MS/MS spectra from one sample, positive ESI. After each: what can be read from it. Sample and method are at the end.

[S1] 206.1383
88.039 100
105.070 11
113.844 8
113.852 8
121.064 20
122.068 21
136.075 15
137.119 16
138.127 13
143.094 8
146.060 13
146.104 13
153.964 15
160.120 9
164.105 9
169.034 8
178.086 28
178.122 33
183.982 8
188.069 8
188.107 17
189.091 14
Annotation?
Tentative composition C9H20NO4+. It comes off at 7.7 min.

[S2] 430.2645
87.044 31 C4H7O2+
89.059 63 C4H9O2+
103.039 100 C4H7O3+
103.074 5 C5H11O2+
107.069 5 C4H11O3+
117.054 5 C5H9O3+
121.049 3
131.070 17 C6H11O3+
133.086 50 C6H13O3+
147.065 9 C6H11O4+
163.095 6
175.095 8
177.112 9 C8H17O4+
What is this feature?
Tentatively CCOC(=O)COCCOCCOCCOCCOCCOCCOCCO (C18H36O10, [M+NH4]+). Class: Carboxylic acids and derivatives. (p = 0.70). It comes off at 5.2 min.
Possible structures for C18H36O10 [M+NH4]+ (probability): CCOC(=O)COCCOCCOCCOCCOCCOCCOCCO (0.70); COC(=O)CCOCCOCCOCCOCCOCCOCCOCCO (0.05); not listed (0.25)

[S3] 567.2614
509.256 45 C21H42NaO12+ (C2H2O2 lost)
510.260 4
567.261 100 precursor
Identity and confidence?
Tentatively COC(=O)COCCOCCOCCOCCOCCOCCOCCOCCOCCOCC(=O)O (C23H44O14, [M+Na]+). (p = 0.51). It comes off at 7.9 min.
Possible structures for C23H44O14 [M+Na]+ (probability): COC(=O)COCCOCCOCCOCCOCCOCCOCCOCCOCCOCC(=O)O (0.51); not listed (0.49)

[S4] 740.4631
87.044 19 C4H7O2+
89.059 100 C4H9O2+
107.070 9 C4H11O3+
131.070 4 C6H11O3+
133.086 51 C6H13O3+
177.112 5 C8H17O4+
Identity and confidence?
Likely HO-PEG16-OH, OCCOCCOCCOCCOCCOCCOCCOCCOCCOCCOCCOCCOCCOCCOCCOCCO (C32H66O17, [M+NH4]+). Class: Organooxygen compounds. (p = 0.84). It comes off at 8.0 min.
Possible structures for C32H66O17 [M+NH4]+ (probability): HO-PEG16-OH, OCCOCCOCCOCCOCCOCCOCCOCCOCCOCCOCCOCCOCCOCCOCCOCCO (0.84); not listed (0.16)

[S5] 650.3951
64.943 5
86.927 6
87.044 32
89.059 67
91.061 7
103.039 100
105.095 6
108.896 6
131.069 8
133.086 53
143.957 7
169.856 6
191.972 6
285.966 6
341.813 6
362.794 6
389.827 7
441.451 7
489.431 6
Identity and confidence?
Low-mass fragments fit 133.086 C6H13O3+, 103.039 C4H7O3+, 89.059 C4H9O2+, 87.044 C4H7O2+. Often a marker: 133.086 (polyethylene glycol unit), 89.059 (polyethylene glycol unit); isomers are possible. No formula scored well. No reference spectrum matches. It comes off at 7.4 min.

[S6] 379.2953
69.070 13 C5H9+
72.080 4 C4H10N+
84.080 6 C5H10N+
100.075 4 C5H10NO+
129.102 6 C6H13N2O+
130.086 14 C6H12NO2+
147.113 8 C6H15N2O2+
155.081 6 C7H11N2O2+
158.081 32 C7H12NO3+
166.159 3
175.108 100 C7H15N2O3+
187.108 18 C8H15N2O3+
241.154 34 C12H21N2O3+
243.170 28 C12H23N2O3+
309.217 11 C17H29N2O3+ (C5H10 lost)
311.233 25 C17H31N2O3+ (C5H8 lost)
379.295 4 precursor
Identity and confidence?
Likely formula C22H38N2O3 ([M+H]+, ion C22H39N2O3+). (p = 0.86). It comes off at 8.8 min.

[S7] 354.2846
59.049 100 C3H7O+
99.080 7 C6H11O+
100.111 11 C6H14N+
108.878 6
117.091 72 C6H13O2+
120.145 7
129.863 7
131.069 22 C6H11O3+
155.096 7
175.131 15
221.864 6
234.747 7
264.005 6
289.973 11
294.740 6
333.246 7
Identity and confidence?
Tentative composition C17H40NO6+. This scan alone may not settle the call. (p = 0.71). It comes off at 8.5 min.

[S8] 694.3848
59.049 10 C3H7O+
87.044 8 C4H7O2+
89.059 9 C4H9O2+
103.039 57 C4H7O3+
103.075 4
117.054 100 C5H9O3+
131.070 3
133.086 6 C6H13O3+
147.065 4 C6H11O4+
161.081 5 C7H13O4+
What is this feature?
Tentatively COC(=O)COCCOCCOCCOCCOCCOCCOCCOCCOCCOCCOCCOCCOCC(=O)O (C29H56O17, [M+NH4]+). Class: Carboxylic acids and derivatives. (p = 0.62). It comes off at 8.8 min.
Possible structures for C29H56O17 [M+NH4]+ (probability): COC(=O)COCCOCCOCCOCCOCCOCCOCCOCCOCCOCCOCCOCCOCC(=O)O (0.62); not listed (0.38)

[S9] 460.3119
87.044 7 C4H7O2+
89.059 100 C4H9O2+
103.039 10 C4H7O3+
107.070 6 C4H11O3+
131.070 4
133.086 82 C6H13O3+
177.112 13 C8H17O4+
Which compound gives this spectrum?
Tentatively PEG-10EO, CCOCCOCCOCCOCCOCCOCCOCCOCCOCCO (C20H42O10, [M+NH4]+). Class: Organooxygen compounds. (p = 0.53). It comes off at 5.6 min.
Possible structures for C20H42O10 [M+NH4]+ (probability): PEG-10EO, CCOCCOCCOCCOCCOCCOCCOCCOCCOCCO (0.53); not listed (0.47)

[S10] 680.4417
87.044 17 C4H7O2+
89.059 100 C4H9O2+
107.070 6 C4H11O3+
131.070 4
133.086 58 C6H13O3+
177.112 8 C8H17O4+
Which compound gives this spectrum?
Likely formula C30H62O15 ([M+NH4]+, ion C30H66NO15+). Class: Organooxygen compounds. (p = 0.87). It comes off at 7.5 min.
Possible structures for C30H62O15 [M+NH4]+ (probability): CCOCCOCCOCCOCCOCCOCCOCCOCCOCCOCCOCCOCCOCCOCCO (0.43); OCCOCCOCCOCCOCCOCCOCCCCOCCOCCOCCOCCOCCOCCOCCO (0.17); not listed (0.40)

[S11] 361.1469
157.083 6 C6H14NaO3+
199.057 4 C7H12NaO5+
215.126 5 C9H20NaO4+
227.054 4
227.089 14 C9H16NaO5+
245.063 93 C8H14NaO7+
361.147 100 precursor
Annotation?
Likely formula C14H26O9 ([M+Na]+, ion C14H26NaO9+). (p = 0.86). It comes off at 5.2 min.

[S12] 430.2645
87.044 34 C4H7O2+
89.059 65 C4H9O2+
103.039 100 C4H7O3+
103.075 5 C5H11O2+
107.070 7 C4H11O3+
131.070 20 C6H11O3+
133.086 59 C6H13O3+
147.065 11 C6H11O4+
163.097 7 C7H15O4+
175.096 8 C8H15O4+
177.112 10 C8H17O4+
207.123 3
Best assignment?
Tentatively CCOC(=O)COCCOCCOCCOCCOCCOCCOCCO (C18H36O10, [M+NH4]+). Class: Carboxylic acids and derivatives. (p = 0.70). It comes off at 5.2 min.
Possible structures for C18H36O10 [M+NH4]+ (probability): CCOC(=O)COCCOCCOCCOCCOCCOCCOCCO (0.70); COC(=O)CCOCCOCCOCCOCCOCCOCCOCCO (0.05); not listed (0.25)

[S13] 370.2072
59.049 4 C3H7O+
103.039 27 C4H7O3+
103.075 11 C5H11O2+
117.054 100 C5H9O3+
153.170 3
161.081 6 C7H13O4+
236.074 6
268.212 3
328.081 5
What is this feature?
Likely formula C15H28O9 ([M+NH4]+, ion C15H32NO9+). Class: Carboxylic acids and derivatives. This scan alone may not settle the call. (p = 0.90). It comes off at 5.4 min.
Possible structures for C15H28O9 [M+NH4]+ (probability): COC(=O)CCOCCOCCOCCOCCOCCC(=O)O (0.16); COC(=O)CCOCCOCCOCCOCCOCC(=O)OC (0.08); CCOC(=O)COCCOCCOCCOCCOCC(=O)OC (in silico) (0.08); COC(=O)COCCOCCOCCOCCOCCOC(C)=O (0.04); not listed (0.64)

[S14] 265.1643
59.049 100 C3H7O+
85.065 7 C5H9O+
100.075 4
103.075 19 C5H11O2+
107.086 4
117.091 7 C6H13O2+
122.071 11
123.080 7 C8H11O+
131.070 90 C6H11O3+
149.096 4
159.116 4
161.096 5 C11H13O+
163.075 4 C10H11O2+
187.112 6
191.070 8
201.127 5
205.123 6
207.101 4
219.102 4
219.138 4
229.122 5
247.131 8
What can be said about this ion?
Tentative composition C12H25O6+. (p = 0.87). It comes off at 6.8 min.
Possible structures for C12H24O6 [M+H]+ (probability): 18-Crown-6, C1COCCOCCOCCOCCOCCO1 (0.19); not listed (0.81)

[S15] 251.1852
57.033 5 C3H5O+
59.049 100 C3H7O+
107.084 4
117.091 27 C6H13O2+
135.080 3
137.095 3
139.111 3
147.080 4
159.116 3
165.090 3
187.112 7
191.105 6
193.012 4
193.048 3
193.084 6
195.079 5
205.122 9
209.116 3
215.106 4
233.117 9
233.152 3
251.181 5
Identity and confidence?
Tentatively Tetrapropylene glycol, CC(O)COC(C)COC(C)COC(C)CO (C12H26O5, [M+H]+). (p = 0.56). It comes off at 6.4 min.
Possible structures for C12H26O5 [M+H]+ (probability): Tetrapropylene glycol, CC(O)COC(C)COC(C)COC(C)CO (0.56); CC(O)COC(C)COCC(C)OCC(C)O (0.05); not listed (0.39)

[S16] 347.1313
217.103 1
289.126 29 C11H22NaO7+ (C2H2O2 lost)
347.132 100 precursor
What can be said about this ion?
Likely formula C13H24O9 ([M+Na]+, ion C13H24NaO9+). This scan alone may not settle the call. (p = 0.90). It comes off at 5.5 min.
Possible structures for C13H24O9 [M+Na]+ (probability): COC(=O)COCCOCCOCCOCCOCC(=O)O (0.39); not listed (0.61)

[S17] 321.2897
69.070 13 C5H9+
72.081 4
84.081 5 C5H10N+
98.060 7 C5H8NO+
100.075 35 C5H10NO+
117.102 100 C5H13N2O+
118.105 4
129.102 17 C6H13N2O+
183.149 24 C10H19N2O+
185.165 35 C10H21N2O+
197.165 4
251.212 11 C15H27N2O+ (C5H10 lost)
253.227 32 C15H29N2O+ (C5H8 lost)
254.231 4
321.290 5 precursor
Best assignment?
Tentative composition C20H37N2O+. (p = 0.84). It comes off at 8.5 min.

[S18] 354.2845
59.049 100 C3H7O+
83.085 6 C6H11+
115.075 5 C6H11O2+
117.091 94 C6H13O2+
127.121 10
166.072 5
175.131 18
240.007 5
244.062 5
272.276 5
279.230 5
289.283 5
293.200 5
323.051 5
Which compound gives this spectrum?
Tentative composition C17H40NO6+. This scan alone may not settle the call. (p = 0.71). It comes off at 8.2 min.

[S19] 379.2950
69.070 11 C5H9+
72.080 4 C4H10N+
84.081 5 C5H10N+
100.075 3
128.070 4
129.102 5 C6H13N2O+
130.086 15 C6H12NO2+
138.128 3
147.113 7 C6H15N2O2+
155.081 7 C7H11N2O2+
157.097 3
158.081 36 C7H12NO3+
166.159 3
175.108 100 C7H15N2O3+
187.107 17 C8H15N2O3+
241.154 32 C12H21N2O3+
243.170 28 C12H23N2O3+
309.217 11 C17H29N2O3+ (C5H10 lost)
311.233 26 C17H31N2O3+ (C5H8 lost)
What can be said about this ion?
Likely formula C22H38N2O3 ([M+H]+, ion C22H39N2O3+). (p = 0.86). It comes off at 8.7 min.

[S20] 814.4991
83.970 3
86.004 3
87.044 19 C4H7O2+
89.059 100 C4H9O2+
101.059 10 C5H9O2+
102.092 4
131.070 4
133.086 81 C6H13O3+
145.086 9 C7H13O3+
160.129 4
177.112 7 C8H17O4+
196.003 3
344.724 4
402.236 4
414.985 4
508.412 4
581.310 3
638.234 5
660.856 3
762.954 3
Annotation?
Likely formula C35H72O19 ([M+NH4]+, ion C35H76NO19+). (p = 0.88). It comes off at 7.9 min.
Possible structures for C35H72O19 [M+NH4]+ (probability): OCCOCCOCCOCCOCCOCCOCCOCCOCCOCCOCCOCCOCCOCCOCCOCCOCC(O)CO (in silico) (0.08); OCCOCCOCCOCCOCC(COCCOCCOCCO)(COCCOCCOCCOCCO)COCCOCCOCCOCCO (0.05); not listed (0.87)

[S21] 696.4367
87.044 17 C4H7O2+
89.059 100 C4H9O2+
107.070 6 C4H11O3+
131.070 4
133.086 49 C6H13O3+
177.112 4 C8H17O4+
Best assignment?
Likely HO-PEG15-OH, OCCOCCOCCOCCOCCOCCOCCOCCOCCOCCOCCOCCOCCOCCOCCO (C30H62O16, [M+NH4]+). Class: Organooxygen compounds. (p = 0.89). It comes off at 7.8 min.
Possible structures for C30H62O16 [M+NH4]+ (probability): HO-PEG15-OH, OCCOCCOCCOCCOCCOCCOCCOCCOCCOCCOCCOCCOCCOCCOCCO (0.89); not listed (0.11)

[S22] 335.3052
69.070 8 C5H9+
112.075 7 C6H10NO+
114.091 58 C6H12NO+
131.118 100 C6H15N2O+
143.118 19 C7H15N2O+
197.165 31 C11H21N2O+
199.180 38 C11H23N2O+
265.227 11 C16H29N2O+ (C5H10 lost)
267.243 35 C16H31N2O+ (C5H8 lost)
317.138 3
335.306 5 precursor
What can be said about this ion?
Likely formula C21H38N2O ([M+H]+, ion C21H39N2O+). (p = 0.87). It comes off at 8.7 min.
Possible structures for C21H38N2O [M+H]+ (probability): CC(=O)NCCCCN(CC=C(C)C)CC=C(C)CCC=C(C)C (in silico) (0.15); not listed (0.85)

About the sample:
Source given for the study: environmental samples
Mass spectrometer: Q Exactive
Study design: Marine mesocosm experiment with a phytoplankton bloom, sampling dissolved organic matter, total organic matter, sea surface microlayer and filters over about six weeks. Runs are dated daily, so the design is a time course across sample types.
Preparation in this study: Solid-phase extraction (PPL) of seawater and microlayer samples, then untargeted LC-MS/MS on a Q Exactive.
Sample metadata: material: filter; setting: seaspray mesocosm; extract: solid-phase extraction (PPL)
Data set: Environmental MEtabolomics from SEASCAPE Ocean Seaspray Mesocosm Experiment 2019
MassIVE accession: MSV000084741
